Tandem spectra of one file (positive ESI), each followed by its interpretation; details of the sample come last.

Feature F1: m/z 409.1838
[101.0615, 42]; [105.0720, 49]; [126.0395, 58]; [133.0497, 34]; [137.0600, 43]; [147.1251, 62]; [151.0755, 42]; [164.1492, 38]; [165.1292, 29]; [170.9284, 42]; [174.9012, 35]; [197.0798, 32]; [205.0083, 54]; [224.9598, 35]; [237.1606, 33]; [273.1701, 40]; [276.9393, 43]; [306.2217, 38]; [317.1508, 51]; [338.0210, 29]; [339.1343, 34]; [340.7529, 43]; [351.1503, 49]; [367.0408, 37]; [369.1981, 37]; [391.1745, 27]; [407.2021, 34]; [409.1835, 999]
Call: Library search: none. No confident formula. Mass differences fit H2O to 391.1745. By mass alone: 147.1251 C5H15N4O+. Elutes at 6.8 min.

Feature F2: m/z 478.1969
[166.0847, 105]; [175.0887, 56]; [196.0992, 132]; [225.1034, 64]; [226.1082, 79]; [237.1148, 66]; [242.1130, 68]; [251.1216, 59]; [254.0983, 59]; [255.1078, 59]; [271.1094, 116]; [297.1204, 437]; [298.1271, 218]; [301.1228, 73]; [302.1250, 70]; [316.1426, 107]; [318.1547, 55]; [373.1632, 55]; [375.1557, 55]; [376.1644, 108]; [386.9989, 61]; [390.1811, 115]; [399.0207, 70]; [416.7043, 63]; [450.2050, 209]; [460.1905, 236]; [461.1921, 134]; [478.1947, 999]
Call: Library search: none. No confident formula. Mass differences fit CO to 450.2050. Elutes at 6.9 min.

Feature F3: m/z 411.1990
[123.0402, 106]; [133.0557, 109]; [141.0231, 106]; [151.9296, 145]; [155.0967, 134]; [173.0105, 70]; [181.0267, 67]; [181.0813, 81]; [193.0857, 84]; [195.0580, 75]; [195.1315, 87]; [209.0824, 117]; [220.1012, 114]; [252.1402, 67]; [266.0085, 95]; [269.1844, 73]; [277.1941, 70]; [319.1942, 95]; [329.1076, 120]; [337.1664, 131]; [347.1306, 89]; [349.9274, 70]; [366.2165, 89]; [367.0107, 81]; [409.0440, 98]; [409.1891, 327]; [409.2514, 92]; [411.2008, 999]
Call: Best ion formula, uncertain: C19H32NaO8+. Another ion of the same compound would help confirm this. Elutes at 6.9 min.

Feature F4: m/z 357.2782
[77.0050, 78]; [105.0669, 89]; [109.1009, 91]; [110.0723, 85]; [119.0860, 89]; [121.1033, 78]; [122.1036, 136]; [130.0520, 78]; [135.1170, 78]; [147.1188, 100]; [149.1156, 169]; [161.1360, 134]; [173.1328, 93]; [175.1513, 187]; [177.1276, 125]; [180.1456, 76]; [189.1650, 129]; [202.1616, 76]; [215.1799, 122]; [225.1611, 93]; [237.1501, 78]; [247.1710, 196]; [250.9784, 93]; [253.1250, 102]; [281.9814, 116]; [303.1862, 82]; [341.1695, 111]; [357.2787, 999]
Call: The ion is C24H37O2+. Elutes at 6.9 min.

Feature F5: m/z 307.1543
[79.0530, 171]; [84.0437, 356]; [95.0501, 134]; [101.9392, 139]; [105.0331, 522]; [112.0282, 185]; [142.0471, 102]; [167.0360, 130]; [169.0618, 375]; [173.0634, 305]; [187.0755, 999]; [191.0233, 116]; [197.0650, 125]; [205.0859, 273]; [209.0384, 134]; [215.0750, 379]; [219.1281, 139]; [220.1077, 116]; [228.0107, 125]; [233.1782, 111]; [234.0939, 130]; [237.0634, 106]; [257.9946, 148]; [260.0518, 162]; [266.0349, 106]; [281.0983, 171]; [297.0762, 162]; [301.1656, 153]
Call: The ion is C17H23O5+. Much of the strong signal is not assigned to this ion. Elutes at 6.9 min.

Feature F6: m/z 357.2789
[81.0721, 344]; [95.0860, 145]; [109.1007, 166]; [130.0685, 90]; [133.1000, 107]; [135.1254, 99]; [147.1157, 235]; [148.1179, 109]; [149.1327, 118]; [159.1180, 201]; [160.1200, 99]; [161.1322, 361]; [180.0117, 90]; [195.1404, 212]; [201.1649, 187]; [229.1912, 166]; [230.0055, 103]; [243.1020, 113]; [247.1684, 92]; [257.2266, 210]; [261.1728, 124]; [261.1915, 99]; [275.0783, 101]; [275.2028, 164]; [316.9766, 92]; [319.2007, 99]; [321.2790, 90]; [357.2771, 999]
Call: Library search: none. No confident formula. By mass alone: 159.1180 C12H15+, 149.1327 C11H17+, 95.0860 C7H11+. Elutes at 6.9 min.

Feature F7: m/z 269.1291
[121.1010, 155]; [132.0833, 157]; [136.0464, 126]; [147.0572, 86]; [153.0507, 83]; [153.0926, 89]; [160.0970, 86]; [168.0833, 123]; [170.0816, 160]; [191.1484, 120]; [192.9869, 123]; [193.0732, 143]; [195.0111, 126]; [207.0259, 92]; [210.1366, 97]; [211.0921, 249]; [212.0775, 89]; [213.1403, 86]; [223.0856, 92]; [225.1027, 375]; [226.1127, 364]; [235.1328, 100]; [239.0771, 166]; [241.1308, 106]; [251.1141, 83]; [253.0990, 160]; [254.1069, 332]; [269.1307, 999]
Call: Ion C16H17N2O2+, likely [M+H]+ of C16H16N2O2; structure open. Elutes at 7.0 min.

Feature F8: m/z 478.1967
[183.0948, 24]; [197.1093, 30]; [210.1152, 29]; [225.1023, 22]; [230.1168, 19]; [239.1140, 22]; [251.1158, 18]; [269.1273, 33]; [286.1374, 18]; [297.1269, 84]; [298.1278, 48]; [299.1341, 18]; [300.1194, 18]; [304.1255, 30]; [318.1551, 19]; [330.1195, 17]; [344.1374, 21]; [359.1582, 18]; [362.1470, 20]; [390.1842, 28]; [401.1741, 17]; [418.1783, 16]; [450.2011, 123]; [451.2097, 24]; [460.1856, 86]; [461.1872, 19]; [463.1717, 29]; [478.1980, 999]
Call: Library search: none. Tentative formulas, best first: C24H27F3N3O4+, score 0.11. Mass differences fit C2H4O2 to 418.1783. Elutes at 7.0 min.

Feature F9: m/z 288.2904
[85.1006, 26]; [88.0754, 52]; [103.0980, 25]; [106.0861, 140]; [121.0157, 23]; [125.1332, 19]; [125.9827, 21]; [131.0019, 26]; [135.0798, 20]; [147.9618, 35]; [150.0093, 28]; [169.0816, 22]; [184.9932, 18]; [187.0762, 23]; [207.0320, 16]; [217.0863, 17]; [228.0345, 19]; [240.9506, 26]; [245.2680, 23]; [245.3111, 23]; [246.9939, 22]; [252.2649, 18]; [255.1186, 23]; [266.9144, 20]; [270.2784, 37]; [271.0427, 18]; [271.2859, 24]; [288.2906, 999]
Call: Best ion formula, uncertain: C17H38NO2+. Elutes at 7.0 min.

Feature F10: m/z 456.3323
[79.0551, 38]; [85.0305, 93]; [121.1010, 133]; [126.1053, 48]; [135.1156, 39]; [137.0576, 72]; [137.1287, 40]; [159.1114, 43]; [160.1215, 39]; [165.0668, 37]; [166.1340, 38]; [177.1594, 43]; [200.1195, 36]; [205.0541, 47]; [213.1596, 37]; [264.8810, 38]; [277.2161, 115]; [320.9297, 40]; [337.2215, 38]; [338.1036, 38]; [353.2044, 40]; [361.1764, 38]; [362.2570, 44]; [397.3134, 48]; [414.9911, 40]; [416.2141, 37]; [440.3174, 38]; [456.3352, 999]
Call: Best ion formula, uncertain: C25H46NO6+. Elutes at 7.0 min.

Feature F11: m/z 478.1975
[183.1014, 33] <C8H13N3O2+•>; [209.1009, 26]; [216.0970, 26]; [231.1217, 29]; [251.1845, 27]; [257.1578, 24]; [269.1321, 27]; [276.1211, 28] <C10H18N3O6+>; [287.1383, 58] <C13H21NO6+•>; [297.1234, 98] <C17H17N2O3+ loss of C9H11NO3>; [298.1251, 52] <C21H16NO+ loss of C5H12N2O5>; [299.1401, 56] <C17H19N2O3+ loss of C9H9NO3>; [302.1289, 26] <C19H16N3O+ loss of C7H12O5>; [304.1181, 34] <C16H18NO5+ loss of C10H10N2O>; [330.1243, 22] <C20H16N3O2+ loss of C6H12O4>; [330.1601, 35] <C18H22N2O4+•>; [337.2708, 22]; [345.2242, 81]; [390.1782, 35]; [432.1978, 24]; [434.1731, 23] <C24H24N3O5+ loss of C2H4O>; [450.2028, 109] <C25H28N3O5+ loss of CO>; [457.2625, 22]; [457.3326, 27]; [460.1852, 53]; [461.1858, 24]; [463.1739, 42] <C25H25N3O6+•>; [478.1977, 999] <C26H28N3O6+ precursor>
Call: Best ion formula, uncertain: C26H28N3O6+. (p = 0.55). Elutes at 7.0 min.

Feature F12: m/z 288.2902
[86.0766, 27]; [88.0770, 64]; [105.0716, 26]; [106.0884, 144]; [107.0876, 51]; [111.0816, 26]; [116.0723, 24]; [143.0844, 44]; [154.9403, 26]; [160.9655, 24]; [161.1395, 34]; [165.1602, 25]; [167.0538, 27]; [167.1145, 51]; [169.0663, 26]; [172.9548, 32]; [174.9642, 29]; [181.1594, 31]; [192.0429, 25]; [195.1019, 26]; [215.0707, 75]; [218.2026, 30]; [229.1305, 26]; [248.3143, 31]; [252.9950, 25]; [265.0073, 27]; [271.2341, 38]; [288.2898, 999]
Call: Best ion formula, uncertain: C17H38NO2+. Elutes at 7.0 min.

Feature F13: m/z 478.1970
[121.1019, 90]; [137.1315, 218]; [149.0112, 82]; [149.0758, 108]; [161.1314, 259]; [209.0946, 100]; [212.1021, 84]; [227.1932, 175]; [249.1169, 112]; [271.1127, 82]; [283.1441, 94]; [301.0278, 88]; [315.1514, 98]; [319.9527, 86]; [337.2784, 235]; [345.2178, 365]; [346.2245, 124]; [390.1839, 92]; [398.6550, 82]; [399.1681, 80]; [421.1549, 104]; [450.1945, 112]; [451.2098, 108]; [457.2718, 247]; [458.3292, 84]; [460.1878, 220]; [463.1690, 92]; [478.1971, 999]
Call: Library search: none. No confident formula. Mass differences fit H2O to 460.1878. By mass alone: 121.1019 C9H13+. Elutes at 7.1 min.

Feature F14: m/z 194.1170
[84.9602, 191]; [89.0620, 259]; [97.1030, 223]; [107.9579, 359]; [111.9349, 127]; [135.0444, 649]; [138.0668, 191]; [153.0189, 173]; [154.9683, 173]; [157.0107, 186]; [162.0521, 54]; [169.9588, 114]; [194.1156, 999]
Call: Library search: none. No confident formula. Mass differences fit C3H9N to 135.0444. By mass alone: 138.0668 C6H8N3O+. Elutes at 7.1 min.

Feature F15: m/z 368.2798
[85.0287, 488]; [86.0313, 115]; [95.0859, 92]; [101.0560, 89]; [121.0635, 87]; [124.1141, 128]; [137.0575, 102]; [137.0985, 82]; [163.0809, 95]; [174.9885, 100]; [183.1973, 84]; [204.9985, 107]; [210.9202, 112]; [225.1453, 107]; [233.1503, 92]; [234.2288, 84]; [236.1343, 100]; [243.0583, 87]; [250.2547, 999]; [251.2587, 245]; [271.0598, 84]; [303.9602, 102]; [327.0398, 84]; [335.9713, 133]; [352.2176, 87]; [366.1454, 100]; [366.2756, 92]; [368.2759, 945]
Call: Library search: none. Tentative formulas, best first: C21H38NO4+, score 0.10. By mass alone: 95.0859 C7H11+, 85.0287 C4H5O2+. Elutes at 7.2 min.

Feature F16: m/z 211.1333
[81.0695, 40] <C6H9+ loss of C6H10O3>; [107.0869, 56] <C8H11+ loss of C4H8O3>; [113.9654, 62]; [123.0790, 116]; [123.1142, 63]; [134.1037, 66]; [134.9962, 55]; [138.1371, 48]; [139.0052, 44]; [143.9955, 44]; [149.0198, 40]; [151.1126, 999] <C10H15O+ loss of C2H4O2>; [152.1175, 77]; [153.1140, 48]; [165.1322, 63]; [183.0162, 47]; [188.0086, 45]; [192.1069, 72]; [193.1207, 45]; [193.1562, 40]; [195.1376, 50]; [196.0867, 48]; [199.0783, 44]; [206.0368, 48]; [209.1161, 51]; [211.1350, 767] <C12H19O3+ precursor>
Call: Ion C12H19O3+, likely [M+H]+ of C12H18O3; structure open. (p = 0.72). Elutes at 7.2 min.

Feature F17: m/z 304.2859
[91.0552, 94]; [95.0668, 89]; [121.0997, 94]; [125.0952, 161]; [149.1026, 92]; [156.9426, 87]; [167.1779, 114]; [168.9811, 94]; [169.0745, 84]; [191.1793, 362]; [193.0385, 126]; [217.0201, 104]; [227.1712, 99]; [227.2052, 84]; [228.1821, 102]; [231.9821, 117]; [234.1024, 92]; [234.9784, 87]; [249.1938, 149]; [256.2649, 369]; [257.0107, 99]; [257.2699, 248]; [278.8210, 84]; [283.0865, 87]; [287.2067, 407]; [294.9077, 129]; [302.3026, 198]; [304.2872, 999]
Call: Best ion formula, uncertain: C17H38NO3+. This scan alone may not settle the call. Elutes at 7.3 min.

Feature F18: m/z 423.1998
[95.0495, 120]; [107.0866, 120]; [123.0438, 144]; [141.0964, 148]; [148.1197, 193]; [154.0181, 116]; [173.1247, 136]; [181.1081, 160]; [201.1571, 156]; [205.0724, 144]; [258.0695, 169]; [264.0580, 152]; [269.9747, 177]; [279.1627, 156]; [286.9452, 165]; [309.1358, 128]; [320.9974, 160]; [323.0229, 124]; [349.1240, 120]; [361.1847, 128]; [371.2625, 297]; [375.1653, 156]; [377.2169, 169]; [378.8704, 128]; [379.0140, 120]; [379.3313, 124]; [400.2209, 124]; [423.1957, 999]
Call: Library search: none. No confident formula. By mass alone: 107.0866 C8H11+, 95.0495 C6H7O+. Elutes at 7.3 min.

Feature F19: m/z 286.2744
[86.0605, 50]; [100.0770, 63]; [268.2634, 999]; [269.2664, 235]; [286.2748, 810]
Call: The ion is C17H36NO2+. This scan alone may not settle the call. Elutes at 7.3 min.

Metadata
Sample origin: Mus musculus
Mass spectrometer: maXis 4G
Material: peripheral blood plasma
Dose: undiluted
Extract: methanol
Setting: specific-pathogen-free
Title: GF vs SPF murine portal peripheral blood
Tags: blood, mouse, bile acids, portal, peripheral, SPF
